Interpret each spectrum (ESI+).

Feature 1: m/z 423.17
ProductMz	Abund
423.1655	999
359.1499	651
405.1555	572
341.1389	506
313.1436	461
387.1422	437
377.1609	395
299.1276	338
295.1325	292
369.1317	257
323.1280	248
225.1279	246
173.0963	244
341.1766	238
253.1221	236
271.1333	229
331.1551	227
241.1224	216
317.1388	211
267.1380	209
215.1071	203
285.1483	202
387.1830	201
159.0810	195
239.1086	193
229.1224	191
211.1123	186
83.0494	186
Reads as calcium adduct ion (CaC17H34NO6Cl+). Retention 4.9 min.

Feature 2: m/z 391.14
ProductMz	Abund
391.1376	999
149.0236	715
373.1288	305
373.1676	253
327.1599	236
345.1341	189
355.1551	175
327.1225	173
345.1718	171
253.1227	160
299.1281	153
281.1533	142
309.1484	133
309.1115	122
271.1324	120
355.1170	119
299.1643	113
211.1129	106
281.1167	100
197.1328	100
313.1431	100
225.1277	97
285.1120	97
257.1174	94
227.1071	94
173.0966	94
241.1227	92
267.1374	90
No annotation. Retention 4.9 min.

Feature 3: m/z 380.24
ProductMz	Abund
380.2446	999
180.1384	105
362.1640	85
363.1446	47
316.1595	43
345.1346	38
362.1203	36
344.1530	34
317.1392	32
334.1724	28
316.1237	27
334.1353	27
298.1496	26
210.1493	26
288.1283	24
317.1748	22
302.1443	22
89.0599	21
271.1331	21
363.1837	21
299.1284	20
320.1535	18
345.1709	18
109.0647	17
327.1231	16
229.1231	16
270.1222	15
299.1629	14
Low-mass fragments fit 109.0647 C7H9O+, 89.0599 C4H9O2+. Possible markers: 89.0599 (polyethylene glycol unit). Retention 4.9 min.

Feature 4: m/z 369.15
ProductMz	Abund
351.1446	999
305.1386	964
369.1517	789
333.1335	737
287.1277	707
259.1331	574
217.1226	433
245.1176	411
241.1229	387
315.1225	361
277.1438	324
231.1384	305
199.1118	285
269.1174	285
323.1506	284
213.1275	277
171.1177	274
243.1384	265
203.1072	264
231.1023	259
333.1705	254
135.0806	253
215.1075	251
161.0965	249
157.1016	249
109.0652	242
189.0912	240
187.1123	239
Low-mass fragments fit 135.0806 C9H11O+, 109.0652 C7H9O+. Retention 4.9 min.

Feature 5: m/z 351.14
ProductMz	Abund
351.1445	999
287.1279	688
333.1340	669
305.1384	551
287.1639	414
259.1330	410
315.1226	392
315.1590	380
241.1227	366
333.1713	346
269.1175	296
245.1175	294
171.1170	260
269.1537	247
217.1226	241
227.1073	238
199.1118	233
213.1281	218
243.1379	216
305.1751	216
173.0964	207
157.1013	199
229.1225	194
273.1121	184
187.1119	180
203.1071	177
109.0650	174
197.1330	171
Low-mass fragments fit 171.1170 C13H15+, 109.0650 C7H9O+. Retention 5.0 min.

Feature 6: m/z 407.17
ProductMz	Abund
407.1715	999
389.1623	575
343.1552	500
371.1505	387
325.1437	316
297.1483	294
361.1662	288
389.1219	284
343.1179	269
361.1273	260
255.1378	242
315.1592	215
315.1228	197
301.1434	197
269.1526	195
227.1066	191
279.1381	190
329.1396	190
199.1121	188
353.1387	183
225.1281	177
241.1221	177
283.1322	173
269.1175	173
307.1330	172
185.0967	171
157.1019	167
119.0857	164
Low-mass fragments fit 119.0857 C9H11+. Retention 5.0 min.

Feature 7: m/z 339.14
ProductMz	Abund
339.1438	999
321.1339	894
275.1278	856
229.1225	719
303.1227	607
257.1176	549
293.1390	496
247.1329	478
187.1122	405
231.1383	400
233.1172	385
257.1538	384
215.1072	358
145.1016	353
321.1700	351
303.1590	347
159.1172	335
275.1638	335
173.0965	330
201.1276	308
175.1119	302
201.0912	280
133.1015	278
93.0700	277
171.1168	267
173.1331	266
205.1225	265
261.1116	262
Reads as calcium adduct ion (CaC17H28O2Cl+). Retention 5.0 min.

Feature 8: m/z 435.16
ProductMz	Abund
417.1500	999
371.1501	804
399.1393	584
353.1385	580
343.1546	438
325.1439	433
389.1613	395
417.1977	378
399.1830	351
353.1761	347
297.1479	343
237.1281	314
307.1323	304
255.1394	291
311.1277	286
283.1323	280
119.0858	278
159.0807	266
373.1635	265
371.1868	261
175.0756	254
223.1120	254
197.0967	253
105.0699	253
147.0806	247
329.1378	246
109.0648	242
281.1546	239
Reads as calcium adduct ion (CaC17H33NO7S+). Retention 5.0 min.

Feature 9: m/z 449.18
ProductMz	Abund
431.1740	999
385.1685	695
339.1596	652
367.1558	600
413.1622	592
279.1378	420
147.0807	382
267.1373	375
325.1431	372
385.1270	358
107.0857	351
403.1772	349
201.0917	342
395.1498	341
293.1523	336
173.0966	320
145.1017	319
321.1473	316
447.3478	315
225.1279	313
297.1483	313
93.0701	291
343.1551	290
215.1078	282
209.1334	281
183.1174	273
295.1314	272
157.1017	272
Low-mass fragments fit 107.0857 C8H11+, 93.0701 C7H9+. Retention 5.0 min.

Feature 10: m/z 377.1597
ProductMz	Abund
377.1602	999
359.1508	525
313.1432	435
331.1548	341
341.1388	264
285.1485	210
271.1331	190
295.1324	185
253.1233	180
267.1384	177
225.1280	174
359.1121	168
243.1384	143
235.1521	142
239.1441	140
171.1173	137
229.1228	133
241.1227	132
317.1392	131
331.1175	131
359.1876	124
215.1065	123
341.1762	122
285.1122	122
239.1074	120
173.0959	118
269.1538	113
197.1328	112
Low-mass fragments fit 171.1173 C13H15+. Retention 5.1 min.

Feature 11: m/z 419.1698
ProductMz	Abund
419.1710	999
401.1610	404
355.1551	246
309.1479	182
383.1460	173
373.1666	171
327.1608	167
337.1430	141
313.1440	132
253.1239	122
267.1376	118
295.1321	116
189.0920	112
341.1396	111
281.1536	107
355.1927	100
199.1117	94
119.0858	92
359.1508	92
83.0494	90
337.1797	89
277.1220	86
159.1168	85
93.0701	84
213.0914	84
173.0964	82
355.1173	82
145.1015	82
Low-mass fragments fit 159.1168 C12H15+, 119.0858 C9H11+, 93.0701 C7H9+, 83.0494 C5H7O+. Retention 5.1 min.

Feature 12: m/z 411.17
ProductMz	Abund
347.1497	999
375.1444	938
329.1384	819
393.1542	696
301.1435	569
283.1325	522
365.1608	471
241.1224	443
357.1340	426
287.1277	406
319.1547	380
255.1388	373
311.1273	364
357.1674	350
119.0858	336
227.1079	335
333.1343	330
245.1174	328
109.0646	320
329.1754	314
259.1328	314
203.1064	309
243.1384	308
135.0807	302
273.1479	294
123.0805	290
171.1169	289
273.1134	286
Reads as calcium adduct ion (CaC16H34NO6Cl+). This scan alone may not settle the call. Retention 5.1 min.

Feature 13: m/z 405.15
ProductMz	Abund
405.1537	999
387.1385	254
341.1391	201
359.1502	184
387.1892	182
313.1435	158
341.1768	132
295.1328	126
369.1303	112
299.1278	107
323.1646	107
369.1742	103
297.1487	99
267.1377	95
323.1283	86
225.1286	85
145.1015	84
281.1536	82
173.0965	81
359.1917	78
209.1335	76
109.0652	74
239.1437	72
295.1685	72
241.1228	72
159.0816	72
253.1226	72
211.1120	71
Likely metal adduct ion. Retention 5.1 min.

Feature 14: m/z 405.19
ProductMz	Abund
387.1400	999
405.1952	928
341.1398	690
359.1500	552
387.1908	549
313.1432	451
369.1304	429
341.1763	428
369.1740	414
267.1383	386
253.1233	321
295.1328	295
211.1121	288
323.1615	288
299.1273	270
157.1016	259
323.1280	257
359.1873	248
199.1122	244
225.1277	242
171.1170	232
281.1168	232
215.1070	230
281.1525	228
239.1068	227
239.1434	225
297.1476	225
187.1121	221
Low-mass fragments fit 171.1170 C13H15+. Retention 5.1 min.

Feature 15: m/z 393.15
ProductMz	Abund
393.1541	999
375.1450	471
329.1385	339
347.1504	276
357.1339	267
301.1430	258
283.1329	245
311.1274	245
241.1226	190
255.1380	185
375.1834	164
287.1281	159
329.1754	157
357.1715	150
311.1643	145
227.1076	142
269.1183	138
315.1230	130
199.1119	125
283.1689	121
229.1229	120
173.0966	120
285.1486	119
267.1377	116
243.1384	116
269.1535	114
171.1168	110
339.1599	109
Reads as calcium adduct ion (CaC15H31NO6S+). Retention 5.1 min.

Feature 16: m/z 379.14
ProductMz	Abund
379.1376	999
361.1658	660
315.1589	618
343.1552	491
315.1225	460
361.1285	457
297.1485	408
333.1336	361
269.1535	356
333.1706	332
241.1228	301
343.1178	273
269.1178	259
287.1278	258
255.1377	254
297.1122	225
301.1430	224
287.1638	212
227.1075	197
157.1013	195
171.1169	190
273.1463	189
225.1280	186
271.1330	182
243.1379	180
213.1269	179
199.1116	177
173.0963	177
Low-mass fragments fit 171.1169 C13H15+. Retention 5.2 min.

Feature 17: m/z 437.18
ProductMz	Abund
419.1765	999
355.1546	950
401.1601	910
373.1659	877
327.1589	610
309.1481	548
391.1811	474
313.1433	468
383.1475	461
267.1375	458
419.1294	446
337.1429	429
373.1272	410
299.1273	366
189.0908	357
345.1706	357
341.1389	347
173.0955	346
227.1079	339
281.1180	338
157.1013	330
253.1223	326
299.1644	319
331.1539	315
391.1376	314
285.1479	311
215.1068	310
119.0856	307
Low-mass fragments fit 119.0856 C9H11+. Retention 5.2 min.

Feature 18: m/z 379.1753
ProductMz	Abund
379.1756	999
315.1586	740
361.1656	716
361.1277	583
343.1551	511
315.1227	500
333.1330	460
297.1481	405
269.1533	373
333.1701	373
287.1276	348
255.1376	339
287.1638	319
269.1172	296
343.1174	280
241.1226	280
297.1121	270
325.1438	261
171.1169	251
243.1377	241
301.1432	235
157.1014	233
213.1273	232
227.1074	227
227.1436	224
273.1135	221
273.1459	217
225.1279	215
Low-mass fragments fit 171.1169 C13H15+. Retention 5.3 min.

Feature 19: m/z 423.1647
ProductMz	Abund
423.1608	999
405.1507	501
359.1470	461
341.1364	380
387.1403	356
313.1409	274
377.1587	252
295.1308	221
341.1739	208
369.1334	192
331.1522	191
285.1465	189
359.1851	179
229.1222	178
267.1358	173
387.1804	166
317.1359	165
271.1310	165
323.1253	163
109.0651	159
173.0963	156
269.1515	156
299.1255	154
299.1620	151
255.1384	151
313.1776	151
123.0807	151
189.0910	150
Low-mass fragments fit 123.0807 C8H11O+, 109.0651 C7H9O+. Retention 5.3 min.

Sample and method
Source given for the study: environmental samples
Mass spectrometer: Q Exactive
Preparation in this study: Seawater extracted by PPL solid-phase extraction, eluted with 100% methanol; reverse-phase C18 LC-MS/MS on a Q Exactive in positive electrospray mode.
Material: seawater dissolved organic matter
Extract: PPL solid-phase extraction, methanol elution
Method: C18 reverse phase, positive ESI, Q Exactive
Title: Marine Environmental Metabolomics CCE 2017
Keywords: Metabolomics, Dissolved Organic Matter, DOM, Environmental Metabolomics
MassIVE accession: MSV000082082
